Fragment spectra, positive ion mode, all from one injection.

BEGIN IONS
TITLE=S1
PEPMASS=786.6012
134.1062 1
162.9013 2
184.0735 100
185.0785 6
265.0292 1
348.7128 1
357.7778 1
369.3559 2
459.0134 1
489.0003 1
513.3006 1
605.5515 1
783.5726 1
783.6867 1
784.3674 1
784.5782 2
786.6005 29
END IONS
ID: Best ion formula, uncertain: C44H85NO8P+. A better scan would help confirm this. RT = 7.7 min.
Annotated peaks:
- 786.6005 = C44H85NO8P+ (precursor)
- 184.0735 = C5H15NO4P+

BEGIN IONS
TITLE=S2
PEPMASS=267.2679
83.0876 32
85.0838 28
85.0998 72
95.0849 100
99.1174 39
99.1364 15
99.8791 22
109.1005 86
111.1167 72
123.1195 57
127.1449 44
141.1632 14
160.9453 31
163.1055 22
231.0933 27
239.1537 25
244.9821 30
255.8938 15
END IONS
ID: Best ion formula, uncertain: C18H35O+. RT = 7.9 min.
Annotated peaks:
- 141.1632 = C10H21+
- 111.1167 = C8H15+
- 109.1005 = C8H13+
- 99.1174 = C7H15+
- 95.0849 = C7H11+
- 85.0998 = C6H13+
- 83.0876 = C6H11+

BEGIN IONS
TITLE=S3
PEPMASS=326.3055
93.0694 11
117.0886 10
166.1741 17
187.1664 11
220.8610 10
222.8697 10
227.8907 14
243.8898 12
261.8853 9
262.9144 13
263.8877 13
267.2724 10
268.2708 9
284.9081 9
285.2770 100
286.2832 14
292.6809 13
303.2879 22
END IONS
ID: Best ion formula, uncertain: C20H40NO2+. A better scan would help confirm this. RT = 8.0 min.
Annotated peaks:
- 285.2770 = C18H37O2+ (loss of C2H3N)
- 267.2724 = C18H35O+ (loss of C2H5NO)
- 93.0694 = C7H9+

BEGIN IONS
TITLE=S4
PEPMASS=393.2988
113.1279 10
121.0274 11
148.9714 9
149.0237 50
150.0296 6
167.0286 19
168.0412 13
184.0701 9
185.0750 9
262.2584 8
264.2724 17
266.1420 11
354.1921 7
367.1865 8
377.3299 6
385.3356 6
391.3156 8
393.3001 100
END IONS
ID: Best ion formula, uncertain: C22H42NaO4+. A better scan would help confirm this. RT = 8.1 min

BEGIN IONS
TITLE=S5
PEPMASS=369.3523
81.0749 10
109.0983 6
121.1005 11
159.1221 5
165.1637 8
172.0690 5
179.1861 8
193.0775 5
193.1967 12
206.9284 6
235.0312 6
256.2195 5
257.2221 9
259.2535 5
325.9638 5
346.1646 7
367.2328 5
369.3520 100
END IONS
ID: Best ion formula, uncertain: C27H45+. This spectrum alone may not be enough to confirm it. RT = 8.1 min

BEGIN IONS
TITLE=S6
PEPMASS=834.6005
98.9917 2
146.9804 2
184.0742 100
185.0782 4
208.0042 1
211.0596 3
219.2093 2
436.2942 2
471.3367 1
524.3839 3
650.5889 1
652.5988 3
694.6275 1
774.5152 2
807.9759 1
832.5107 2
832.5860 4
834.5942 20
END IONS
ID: C48H85NO8P+; most likely C48H84NO8P as [M+H]+. No structure assigned. RT = 8.2 min.
Annotated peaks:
- 184.0742 = C5H15NO4P+

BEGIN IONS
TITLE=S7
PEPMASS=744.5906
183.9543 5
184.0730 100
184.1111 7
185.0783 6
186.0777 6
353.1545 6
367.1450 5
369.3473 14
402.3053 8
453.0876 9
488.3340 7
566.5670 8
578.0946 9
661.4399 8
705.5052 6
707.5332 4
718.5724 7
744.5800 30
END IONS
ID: Tentatively the lipid PC O-34:2 (C42H82NO7P, [M+H]+). RT = 8.2 min.
Annotated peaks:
- 718.5724 = C40H81NO7P+ (loss of C2H2)
- 566.5670 = C40H72N+
- 402.3053 = C25H40NO3+
- 186.0777 = C8H12NO4+
- 184.0730 = C5H15NO4P+

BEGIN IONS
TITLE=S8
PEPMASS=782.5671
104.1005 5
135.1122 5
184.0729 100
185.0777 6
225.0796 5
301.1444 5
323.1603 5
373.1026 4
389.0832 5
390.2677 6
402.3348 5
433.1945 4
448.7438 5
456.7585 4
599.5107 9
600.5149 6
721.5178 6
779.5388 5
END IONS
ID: Best ion formula, uncertain: C42H82NNaO8P+. RT = 8.2 min.
Annotated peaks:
- 721.5178 = C40H75NaO7P+ (loss of C2H7NO)
- 433.1945 = C18H35NaO8P+
- 390.2677 = C23H36NO4+

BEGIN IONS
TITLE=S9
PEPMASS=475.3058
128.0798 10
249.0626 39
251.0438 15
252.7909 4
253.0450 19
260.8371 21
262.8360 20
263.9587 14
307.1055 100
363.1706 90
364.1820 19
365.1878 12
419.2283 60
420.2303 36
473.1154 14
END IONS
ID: Best ion formula, uncertain: C28H44O4P+. A better scan would help confirm this. Some main peaks are unassigned, so the spectrum may be mixed. RT = 8.3 min

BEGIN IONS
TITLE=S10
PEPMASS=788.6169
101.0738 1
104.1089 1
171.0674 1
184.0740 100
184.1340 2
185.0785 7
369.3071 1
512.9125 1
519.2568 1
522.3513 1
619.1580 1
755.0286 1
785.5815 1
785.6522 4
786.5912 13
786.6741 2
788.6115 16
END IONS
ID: C44H87NO8P+; most likely C44H86NO8P as [M+H]+. No structure assigned. A better scan would help confirm this. RT = 8.4 min.
Annotated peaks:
- 788.6115 = C44H87NO8P+ (precursor)
- 184.0740 = C5H15NO4P+

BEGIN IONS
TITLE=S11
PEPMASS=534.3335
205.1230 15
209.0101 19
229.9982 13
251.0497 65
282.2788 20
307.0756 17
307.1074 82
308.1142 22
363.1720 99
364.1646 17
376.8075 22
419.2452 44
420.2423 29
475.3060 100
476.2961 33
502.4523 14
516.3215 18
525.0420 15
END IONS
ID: Best ion formula, uncertain: C30H49NO5P+. A better scan would help confirm this. RT = 8.4 min

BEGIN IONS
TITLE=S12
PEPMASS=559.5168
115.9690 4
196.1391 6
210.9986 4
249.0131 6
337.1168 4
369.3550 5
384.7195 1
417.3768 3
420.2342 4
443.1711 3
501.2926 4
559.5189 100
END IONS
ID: Ion formula C34H68N2NaO2+; adduct and structure open. This ion alone may not settle the call. RT = 8.5 min

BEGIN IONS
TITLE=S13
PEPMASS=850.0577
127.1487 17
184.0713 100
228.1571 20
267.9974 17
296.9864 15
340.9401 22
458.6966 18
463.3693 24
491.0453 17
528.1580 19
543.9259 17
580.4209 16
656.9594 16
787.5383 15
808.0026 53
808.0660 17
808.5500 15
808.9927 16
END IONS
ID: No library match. No formula scored well. Losses from the precursor: C3H6 to 808.0026. RT = 8.5 min

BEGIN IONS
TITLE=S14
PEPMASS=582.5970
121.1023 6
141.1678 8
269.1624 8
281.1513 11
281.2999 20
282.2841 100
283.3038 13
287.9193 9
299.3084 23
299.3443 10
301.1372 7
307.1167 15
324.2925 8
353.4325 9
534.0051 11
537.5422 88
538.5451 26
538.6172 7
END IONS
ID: Best ion formula, uncertain: C36H76N3O2+. A better scan would help confirm this. RT = 8.6 min

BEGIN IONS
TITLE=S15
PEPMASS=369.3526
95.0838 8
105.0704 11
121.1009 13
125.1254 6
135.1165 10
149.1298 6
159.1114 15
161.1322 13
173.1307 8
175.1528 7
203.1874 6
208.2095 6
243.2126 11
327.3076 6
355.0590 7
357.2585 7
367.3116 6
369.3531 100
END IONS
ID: Best ion formula, uncertain: C27H45+. A better scan would help confirm this. RT = 8.6 min

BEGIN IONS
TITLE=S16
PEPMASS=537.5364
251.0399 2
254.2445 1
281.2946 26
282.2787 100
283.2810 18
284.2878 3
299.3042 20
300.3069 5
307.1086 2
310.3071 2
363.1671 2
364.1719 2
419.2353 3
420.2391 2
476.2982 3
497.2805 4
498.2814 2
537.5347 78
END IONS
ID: C34H69N2O2+; most likely C34H68N2O2 as [M+H]+. No structure assigned. Likely class: Fatty Acyls. A better scan would help confirm this. RT = 8.6 min.
Structure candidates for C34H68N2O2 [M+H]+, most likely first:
- N-[2-(hexadecanoylamino)ethyl]hexadecanamide, CCCCCCCCCCCCCCCC(=O)NCCNC(=O)CCCCCCCCCCCCCCC (0.46)
- none of these (0.54)
Annotated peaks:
- 537.5347 = C34H69N2O2+ (precursor)
- 299.3042 = C18H39N2O+
- 282.2787 = C18H36NO+
- 281.2946 = C18H37N2+

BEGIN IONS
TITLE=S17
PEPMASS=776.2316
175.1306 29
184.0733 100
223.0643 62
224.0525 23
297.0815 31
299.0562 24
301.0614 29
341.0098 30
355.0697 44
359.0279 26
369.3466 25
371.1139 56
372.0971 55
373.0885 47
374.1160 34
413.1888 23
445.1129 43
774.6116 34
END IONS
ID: Likely siloxane background ion. A better scan would help confirm this. RT = 8.7 min

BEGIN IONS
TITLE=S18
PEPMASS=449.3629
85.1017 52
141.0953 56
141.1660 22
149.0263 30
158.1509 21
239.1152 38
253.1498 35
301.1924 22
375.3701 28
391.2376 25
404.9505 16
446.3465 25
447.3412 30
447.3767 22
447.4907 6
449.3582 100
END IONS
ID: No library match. No formula scored well. RT = 8.8 min

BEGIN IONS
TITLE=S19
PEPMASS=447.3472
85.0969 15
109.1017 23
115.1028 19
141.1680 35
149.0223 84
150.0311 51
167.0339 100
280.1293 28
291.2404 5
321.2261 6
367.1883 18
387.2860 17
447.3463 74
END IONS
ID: Tentatively CC(C)C(C)OC(=O)CC(C)C1CCC2C3C(O)CC4CC(=O)CCC4(C)C3CCC12C or a related isomer (C28H46O4, [M+H]+). Likely class: Benzene and substituted derivatives. A better scan would help confirm this. RT = 8.8 min.
Annotated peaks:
- 447.3463 = C28H47O4+ (precursor)
- 167.0339 = C8H7O4+
- 149.0223 = C8H5O3+
- 109.1017 = C8H13+

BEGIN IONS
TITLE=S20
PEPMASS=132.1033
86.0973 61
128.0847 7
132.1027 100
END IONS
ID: C6H14NO2+; most likely C6H13NO2 as [M+H]+. No structure assigned. A better scan would help confirm this. RT = 9.0 min.
Structure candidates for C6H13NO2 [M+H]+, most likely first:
- Leucine, CC(C)CC(N)C(=O)O (0.23)
- none of these (0.77)
Annotated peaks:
- 132.1027 = C6H14NO2+ (precursor)
- 86.0973 = C5H12N+ (loss of CH2O2)

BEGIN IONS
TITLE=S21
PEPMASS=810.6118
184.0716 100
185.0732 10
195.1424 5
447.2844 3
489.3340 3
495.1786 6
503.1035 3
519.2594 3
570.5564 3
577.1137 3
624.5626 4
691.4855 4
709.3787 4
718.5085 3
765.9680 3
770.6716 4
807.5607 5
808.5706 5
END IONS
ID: Best ion formula, uncertain: C46H85NO8P+. RT = 9.0 min

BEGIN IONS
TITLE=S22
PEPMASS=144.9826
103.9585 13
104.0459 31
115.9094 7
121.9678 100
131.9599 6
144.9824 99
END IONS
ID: Likely inorganic or metal-containing ion. RT = 9.2 min

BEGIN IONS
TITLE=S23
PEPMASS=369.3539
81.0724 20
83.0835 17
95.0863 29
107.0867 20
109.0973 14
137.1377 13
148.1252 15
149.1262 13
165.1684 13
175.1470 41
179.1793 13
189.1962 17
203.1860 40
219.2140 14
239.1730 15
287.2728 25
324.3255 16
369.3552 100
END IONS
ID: Ion formula C27H45+; adduct and structure open. A better scan would help confirm this. RT = 9.2 min

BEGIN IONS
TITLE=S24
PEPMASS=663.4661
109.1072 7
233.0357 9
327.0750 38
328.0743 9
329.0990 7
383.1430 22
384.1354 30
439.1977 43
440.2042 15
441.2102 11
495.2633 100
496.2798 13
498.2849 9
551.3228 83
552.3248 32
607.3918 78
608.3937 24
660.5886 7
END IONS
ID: Best ion formula, uncertain: C42H64O4P+. A better scan would help confirm this. RT = 9.6 min

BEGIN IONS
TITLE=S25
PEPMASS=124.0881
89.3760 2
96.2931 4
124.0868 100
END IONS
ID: Ion formula C6H10N3+; adduct and structure open. A better scan would help confirm this. RT = 9.6 min

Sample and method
Species: Homo sapiens
MS platform: maXis
Study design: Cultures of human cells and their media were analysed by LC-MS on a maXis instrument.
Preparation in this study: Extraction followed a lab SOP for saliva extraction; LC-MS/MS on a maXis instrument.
Method: maXis
Material: cell culture
Data set: Human cell cultures
Tags: cell cultures, media
